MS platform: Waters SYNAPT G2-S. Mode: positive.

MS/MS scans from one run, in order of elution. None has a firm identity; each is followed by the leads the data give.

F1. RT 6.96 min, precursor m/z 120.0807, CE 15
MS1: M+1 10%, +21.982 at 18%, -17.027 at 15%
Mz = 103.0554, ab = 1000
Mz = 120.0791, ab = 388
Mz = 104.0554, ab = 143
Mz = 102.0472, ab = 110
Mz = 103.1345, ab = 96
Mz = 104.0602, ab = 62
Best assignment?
Ion formula C8H10N+; adduct and structure open. A better scan would help confirm this.

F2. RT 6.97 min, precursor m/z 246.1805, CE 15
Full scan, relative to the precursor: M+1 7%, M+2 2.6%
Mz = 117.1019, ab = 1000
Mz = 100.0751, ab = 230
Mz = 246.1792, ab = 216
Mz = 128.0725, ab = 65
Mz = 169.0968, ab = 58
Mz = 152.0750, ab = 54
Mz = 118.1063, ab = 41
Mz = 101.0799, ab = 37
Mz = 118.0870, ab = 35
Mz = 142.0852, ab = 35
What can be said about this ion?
Fragments with one fitting formula: 117.1019 C5H13N2O+. Candidate ion formulas, none certain: C11H24N3O3+ (score 0.39, explains 43%).

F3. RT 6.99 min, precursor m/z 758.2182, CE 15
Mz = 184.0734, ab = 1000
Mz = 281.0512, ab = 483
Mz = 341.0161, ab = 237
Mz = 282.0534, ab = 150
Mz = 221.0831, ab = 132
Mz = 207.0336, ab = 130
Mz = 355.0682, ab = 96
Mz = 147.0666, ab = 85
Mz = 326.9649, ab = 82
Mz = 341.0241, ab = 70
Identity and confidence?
Likely siloxane background ion. A better scan would help confirm this. (p = 0.93) The spectrum may be mixed.

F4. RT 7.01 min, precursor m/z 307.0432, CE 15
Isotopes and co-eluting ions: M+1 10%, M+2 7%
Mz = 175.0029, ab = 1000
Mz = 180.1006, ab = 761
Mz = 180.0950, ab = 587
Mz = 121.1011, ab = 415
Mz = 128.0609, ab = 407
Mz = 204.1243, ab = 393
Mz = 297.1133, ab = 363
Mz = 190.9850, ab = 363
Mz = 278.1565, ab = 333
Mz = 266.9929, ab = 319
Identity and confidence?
Neutral losses: C5H8O4 to 175.0029.

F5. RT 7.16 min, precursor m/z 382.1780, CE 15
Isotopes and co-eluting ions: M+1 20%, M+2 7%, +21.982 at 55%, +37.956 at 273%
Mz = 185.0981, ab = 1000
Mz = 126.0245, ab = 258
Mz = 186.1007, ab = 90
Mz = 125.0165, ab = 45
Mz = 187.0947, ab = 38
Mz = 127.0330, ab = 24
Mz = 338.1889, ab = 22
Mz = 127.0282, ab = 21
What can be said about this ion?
Candidate ion formulas, none certain: C18H28N3O4S+ (score 0.65, explains 74%). Top candidate: [M+H]+ of C18H27N3O4S.

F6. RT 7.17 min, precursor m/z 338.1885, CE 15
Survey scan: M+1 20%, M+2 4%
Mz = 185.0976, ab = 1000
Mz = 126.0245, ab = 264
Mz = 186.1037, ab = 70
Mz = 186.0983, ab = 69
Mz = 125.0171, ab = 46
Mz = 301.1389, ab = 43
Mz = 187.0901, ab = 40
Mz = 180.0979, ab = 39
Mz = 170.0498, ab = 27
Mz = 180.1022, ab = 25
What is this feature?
Candidate ion formulas, none certain: C17H28N3O2S+ (score 0.38, explains 69%).

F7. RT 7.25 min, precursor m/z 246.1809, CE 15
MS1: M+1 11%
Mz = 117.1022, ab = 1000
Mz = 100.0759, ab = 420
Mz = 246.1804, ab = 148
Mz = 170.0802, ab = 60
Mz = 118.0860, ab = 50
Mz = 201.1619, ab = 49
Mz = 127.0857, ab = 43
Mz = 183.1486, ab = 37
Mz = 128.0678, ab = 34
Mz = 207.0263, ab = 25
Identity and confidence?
Candidate ion formulas, none certain: C11H24N3O3+ (score 0.63, explains 57%). Top candidate: [M+H]+ of C11H23N3O3. Assuming C11H24N3O3+: fragment formulas: 127.0857 C6H11N2O+, 118.0860 C5H12NO2+, 117.1022 C5H13N2O+, 100.0759 C5H10NO+.

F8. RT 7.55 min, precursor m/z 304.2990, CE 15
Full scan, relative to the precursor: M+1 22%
Mz = 212.2380, ab = 1000, label = C14H30N+ (C7H8 lost)
Mz = 304.2997, ab = 482, label = C21H38N+ (precursor)
Mz = 174.0406, ab = 287
Mz = 213.2410, ab = 119
Mz = 234.1160, ab = 66
Mz = 193.1318, ab = 56
Mz = 125.9875, ab = 53
Mz = 175.1460, ab = 53
Mz = 249.1594, ab = 53
Mz = 224.0767, ab = 52
Identity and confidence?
Likely Benzododecinium, CCCCCCCCCCCC[N+](C)(C)Cc1ccccc1 or a close isomer (C21H38N, [M]+). (p = 0.70).
Possible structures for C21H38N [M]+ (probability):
  Benzododecinium, CCCCCCCCCCCC[N+](C)(C)Cc1ccccc1, p=0.36
  something else, p=0.64

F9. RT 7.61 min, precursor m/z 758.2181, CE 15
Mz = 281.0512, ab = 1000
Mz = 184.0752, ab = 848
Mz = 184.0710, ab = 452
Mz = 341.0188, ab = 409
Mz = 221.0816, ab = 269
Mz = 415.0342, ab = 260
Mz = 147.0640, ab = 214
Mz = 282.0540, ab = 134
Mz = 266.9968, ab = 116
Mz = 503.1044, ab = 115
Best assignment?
Likely siloxane background ion. A better scan would help confirm this. (p = 0.93) The spectrum may be mixed.

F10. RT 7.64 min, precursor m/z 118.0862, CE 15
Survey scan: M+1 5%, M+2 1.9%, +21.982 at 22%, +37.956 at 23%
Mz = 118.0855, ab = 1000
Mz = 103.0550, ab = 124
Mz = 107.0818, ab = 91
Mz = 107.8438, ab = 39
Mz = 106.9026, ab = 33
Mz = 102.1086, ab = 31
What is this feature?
Best ion formula, uncertain: C5H12NO2+. A better scan would help confirm this.

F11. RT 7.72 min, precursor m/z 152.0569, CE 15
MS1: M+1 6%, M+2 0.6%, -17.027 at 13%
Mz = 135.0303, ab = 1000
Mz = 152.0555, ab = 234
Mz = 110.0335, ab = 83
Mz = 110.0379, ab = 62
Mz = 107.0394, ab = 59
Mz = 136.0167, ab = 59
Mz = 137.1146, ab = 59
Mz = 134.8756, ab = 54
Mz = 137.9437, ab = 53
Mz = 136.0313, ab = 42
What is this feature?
Neutral losses: NH3 to 135.0303. Fragments with one fitting formula: 135.0303 C5H3N4O+.

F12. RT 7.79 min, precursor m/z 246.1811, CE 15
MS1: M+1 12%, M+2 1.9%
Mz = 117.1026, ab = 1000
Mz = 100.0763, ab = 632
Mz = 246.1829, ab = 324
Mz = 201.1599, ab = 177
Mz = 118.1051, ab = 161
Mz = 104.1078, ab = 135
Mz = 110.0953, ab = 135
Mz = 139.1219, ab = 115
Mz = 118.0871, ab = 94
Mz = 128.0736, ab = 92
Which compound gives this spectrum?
Neutral losses: CH3NO to 201.1599. Fragments with one fitting formula: 117.1026 C5H13N2O+.

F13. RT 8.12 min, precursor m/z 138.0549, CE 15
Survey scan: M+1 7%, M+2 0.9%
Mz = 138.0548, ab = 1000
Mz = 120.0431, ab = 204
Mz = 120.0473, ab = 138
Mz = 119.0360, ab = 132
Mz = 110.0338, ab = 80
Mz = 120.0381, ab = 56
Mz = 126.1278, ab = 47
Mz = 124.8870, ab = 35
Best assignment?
Ion formula C7H8NO2+; adduct and structure open. A better scan would help confirm this.

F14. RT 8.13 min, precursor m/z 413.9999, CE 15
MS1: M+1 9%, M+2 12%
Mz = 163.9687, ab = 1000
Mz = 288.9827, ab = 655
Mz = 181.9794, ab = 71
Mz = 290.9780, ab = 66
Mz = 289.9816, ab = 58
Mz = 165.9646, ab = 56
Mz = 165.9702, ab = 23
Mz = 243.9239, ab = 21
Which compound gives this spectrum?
Likely inorganic or metal-containing ion. (p = 0.80)

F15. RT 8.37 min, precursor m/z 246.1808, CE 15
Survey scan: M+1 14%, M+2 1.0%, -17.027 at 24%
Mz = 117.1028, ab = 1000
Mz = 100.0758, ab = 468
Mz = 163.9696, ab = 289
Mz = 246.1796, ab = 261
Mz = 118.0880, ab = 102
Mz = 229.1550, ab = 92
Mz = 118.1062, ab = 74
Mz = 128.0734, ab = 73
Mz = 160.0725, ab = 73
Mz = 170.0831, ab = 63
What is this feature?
Fragments with one fitting formula: 117.1028 C5H13N2O+, 100.0758 C5H10NO+. Candidate ion formulas, none certain: C11H24N3O3+ (score 0.44, explains 41%).

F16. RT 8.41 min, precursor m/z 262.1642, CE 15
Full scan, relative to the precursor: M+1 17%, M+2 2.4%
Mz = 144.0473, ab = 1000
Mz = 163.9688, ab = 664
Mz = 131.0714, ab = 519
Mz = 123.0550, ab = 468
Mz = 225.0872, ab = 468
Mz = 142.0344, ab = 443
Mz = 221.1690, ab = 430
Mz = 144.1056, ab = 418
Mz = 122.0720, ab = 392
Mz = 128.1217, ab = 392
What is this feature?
Fragments with one fitting formula: 123.0550 C6H7N2O+.

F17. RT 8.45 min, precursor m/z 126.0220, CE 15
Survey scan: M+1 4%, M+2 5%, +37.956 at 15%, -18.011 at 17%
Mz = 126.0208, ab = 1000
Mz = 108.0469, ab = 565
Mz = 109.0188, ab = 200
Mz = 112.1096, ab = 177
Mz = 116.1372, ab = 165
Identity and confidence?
Best ion formula, uncertain: C2H8NO3S+. A better scan would help confirm this.

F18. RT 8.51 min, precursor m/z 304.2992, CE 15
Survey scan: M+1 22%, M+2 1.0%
Mz = 212.2364, ab = 1000, label = C14H30N+ (C7H8 lost)
Mz = 304.3025, ab = 409, label = C21H38N+ (precursor)
Mz = 213.2433, ab = 157
Mz = 155.0793, ab = 115
Mz = 178.0794, ab = 94
Mz = 151.0725, ab = 93
Mz = 112.1091, ab = 90
Mz = 226.0916, ab = 79
Mz = 289.2264, ab = 74
Mz = 152.0707, ab = 72
Identity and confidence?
[M]+ of C21H38N; a weak lead is Benzododecinium, CCCCCCCCCCCC[N+](C)(C)Cc1ccccc1 or something close to it. Class: Benzene and substituted derivatives. (p = 0.68).
Possible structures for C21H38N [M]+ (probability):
  Benzododecinium, CCCCCCCCCCCC[N+](C)(C)Cc1ccccc1, p=0.36
  something else, p=0.64

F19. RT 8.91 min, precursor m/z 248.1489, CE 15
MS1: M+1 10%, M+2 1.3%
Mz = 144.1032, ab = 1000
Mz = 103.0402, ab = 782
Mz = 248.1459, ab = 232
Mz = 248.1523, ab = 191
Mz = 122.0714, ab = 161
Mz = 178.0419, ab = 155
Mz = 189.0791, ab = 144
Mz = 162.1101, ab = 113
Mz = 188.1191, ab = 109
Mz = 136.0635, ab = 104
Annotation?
Best ion formula, uncertain: C11H22NO5+. A better scan would help confirm this.

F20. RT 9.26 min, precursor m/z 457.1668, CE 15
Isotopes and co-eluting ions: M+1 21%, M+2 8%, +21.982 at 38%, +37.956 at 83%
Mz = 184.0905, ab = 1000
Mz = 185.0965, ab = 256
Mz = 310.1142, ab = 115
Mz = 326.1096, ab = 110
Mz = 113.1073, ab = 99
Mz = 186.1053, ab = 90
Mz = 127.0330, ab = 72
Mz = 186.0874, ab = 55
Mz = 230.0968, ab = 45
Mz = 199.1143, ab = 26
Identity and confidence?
Fragments with one fitting formula: 113.1073 C6H13N2+. Candidate ion formulas, none certain: C18H29N6O4S2+ (score 0.14, explains 89%).

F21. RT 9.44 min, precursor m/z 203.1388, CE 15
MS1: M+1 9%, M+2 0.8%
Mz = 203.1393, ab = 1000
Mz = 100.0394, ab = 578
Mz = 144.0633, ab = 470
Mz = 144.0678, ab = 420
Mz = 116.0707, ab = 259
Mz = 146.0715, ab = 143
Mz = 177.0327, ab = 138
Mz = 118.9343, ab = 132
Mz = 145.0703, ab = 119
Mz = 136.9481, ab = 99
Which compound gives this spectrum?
Fragments with one fitting formula: 116.0707 C5H10NO2+, 100.0394 C4H6NO2+.

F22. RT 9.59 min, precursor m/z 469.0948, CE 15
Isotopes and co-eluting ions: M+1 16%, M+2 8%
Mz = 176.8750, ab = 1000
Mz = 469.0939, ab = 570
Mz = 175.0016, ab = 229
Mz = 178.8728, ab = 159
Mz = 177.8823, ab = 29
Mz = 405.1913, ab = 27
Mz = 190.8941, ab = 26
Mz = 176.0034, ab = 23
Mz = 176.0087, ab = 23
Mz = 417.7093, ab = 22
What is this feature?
Likely inorganic or metal-containing ion. (p = 0.80)

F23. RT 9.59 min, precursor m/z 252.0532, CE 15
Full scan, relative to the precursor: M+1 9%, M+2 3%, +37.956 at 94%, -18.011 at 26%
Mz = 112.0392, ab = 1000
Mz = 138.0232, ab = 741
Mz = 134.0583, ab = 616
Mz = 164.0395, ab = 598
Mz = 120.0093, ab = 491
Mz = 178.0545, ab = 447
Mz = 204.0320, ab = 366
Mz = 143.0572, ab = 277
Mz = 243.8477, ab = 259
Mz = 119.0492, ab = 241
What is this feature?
Neutral losses: C2H2O3 to 178.0545. Fragments with one fitting formula: 112.0392 C5H6NO2+.

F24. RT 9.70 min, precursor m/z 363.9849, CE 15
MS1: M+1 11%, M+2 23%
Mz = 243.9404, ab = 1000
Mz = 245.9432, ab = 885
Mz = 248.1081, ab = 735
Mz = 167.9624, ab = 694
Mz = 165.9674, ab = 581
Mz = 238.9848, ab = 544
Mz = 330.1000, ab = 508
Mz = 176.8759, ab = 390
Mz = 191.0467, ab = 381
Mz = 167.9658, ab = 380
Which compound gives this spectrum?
Likely inorganic or metal-containing ion. A better scan would help confirm this. (p = 0.78)

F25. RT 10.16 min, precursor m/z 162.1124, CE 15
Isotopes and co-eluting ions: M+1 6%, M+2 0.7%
Mz = 102.0914, ab = 1000, label = C5H12NO+ (C2H4O2 lost)
Mz = 103.0391, ab = 779, label = C4H7O3+ (C3H9N lost)
Mz = 162.1111, ab = 463, label = C7H16NO3+ (precursor)
Mz = 104.0418, ab = 81
Mz = 135.0695, ab = 64
Mz = 132.1377, ab = 54
Mz = 115.8651, ab = 47
Mz = 113.1141, ab = 41
Mz = 106.9648, ab = 33
Mz = 106.8717, ab = 32
Identity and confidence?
Ion C7H16NO3+, likely [M]+ of C7H16NO3; structure open. A better scan would help confirm this. (p = 0.74).
Possible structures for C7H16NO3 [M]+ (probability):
  CC(=O)OC(O)C[N+](C)(C)C (in silico), p=0.12
  Carnitine, C[N+](C)(C)CC(O)CC(=O)O, p=0.10
  (2-hydroxy-3-methoxy-3-oxopropyl)-trimethylazanium, COC(=O)C(O)C[N+](C)(C)C, p=0.06
  something else, p=0.72

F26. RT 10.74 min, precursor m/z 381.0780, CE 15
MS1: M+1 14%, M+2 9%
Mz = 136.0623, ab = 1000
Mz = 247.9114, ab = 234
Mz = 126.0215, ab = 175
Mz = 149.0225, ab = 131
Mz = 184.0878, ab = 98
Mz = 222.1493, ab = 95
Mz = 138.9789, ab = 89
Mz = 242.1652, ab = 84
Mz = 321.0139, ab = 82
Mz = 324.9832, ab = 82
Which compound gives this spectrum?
Unassigned.

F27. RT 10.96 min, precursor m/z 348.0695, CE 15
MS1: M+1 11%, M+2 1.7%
Mz = 136.0617, ab = 1000, label = C5H6N5+
Mz = 119.0353, ab = 94, label = C5H3N4+
Mz = 137.0654, ab = 21
Best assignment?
Likely adenosine 5'-monophosphate, Nc1ncnc2c1ncn2C1OC(COP(=O)(O)O)C(O)C1O or a close isomer (C10H14N5O7P, [M+H]+). (p = 0.84).
Possible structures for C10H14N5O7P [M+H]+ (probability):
  adenosine 5'-monophosphate, Nc1ncnc2c1ncn2C1OC(COP(=O)(O)O)C(O)C1O, p=0.30
  3'-AMP, Nc1ncnc2c1ncn2C1OC(CO)C(OP(=O)(O)O)C1O, p=0.05
  2'-Adenylic acid, Nc1ncnc2c1ncn2C1OC(CO)C(O)C1OP(=O)(O)O, p=0.04
  something else, p=0.61

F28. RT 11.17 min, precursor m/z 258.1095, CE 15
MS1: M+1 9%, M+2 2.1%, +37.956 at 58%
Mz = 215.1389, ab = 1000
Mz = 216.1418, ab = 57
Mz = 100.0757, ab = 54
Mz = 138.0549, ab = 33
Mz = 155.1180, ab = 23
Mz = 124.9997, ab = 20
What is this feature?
Ion formula C8H21NO6P+; adduct and structure open. Some main peaks are unassigned, so the spectrum may be mixed.

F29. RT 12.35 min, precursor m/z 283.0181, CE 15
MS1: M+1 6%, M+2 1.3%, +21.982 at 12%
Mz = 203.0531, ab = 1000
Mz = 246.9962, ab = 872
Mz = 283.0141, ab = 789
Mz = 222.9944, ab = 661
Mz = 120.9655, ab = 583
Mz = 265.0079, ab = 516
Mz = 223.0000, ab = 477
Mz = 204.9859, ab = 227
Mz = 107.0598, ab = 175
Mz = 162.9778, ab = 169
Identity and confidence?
Ion formula C6H13NaO9P+; adduct and structure open.

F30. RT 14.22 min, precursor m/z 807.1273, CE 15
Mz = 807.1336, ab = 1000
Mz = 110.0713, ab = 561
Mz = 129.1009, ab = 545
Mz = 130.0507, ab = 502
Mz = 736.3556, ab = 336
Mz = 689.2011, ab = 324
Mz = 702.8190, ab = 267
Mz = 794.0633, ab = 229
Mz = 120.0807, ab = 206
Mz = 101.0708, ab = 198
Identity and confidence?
Fragments with one fitting formula: 120.0807 C8H10N+, 110.0713 C5H8N3+, 101.0708 C4H9N2O+. The spectrum may be mixed.
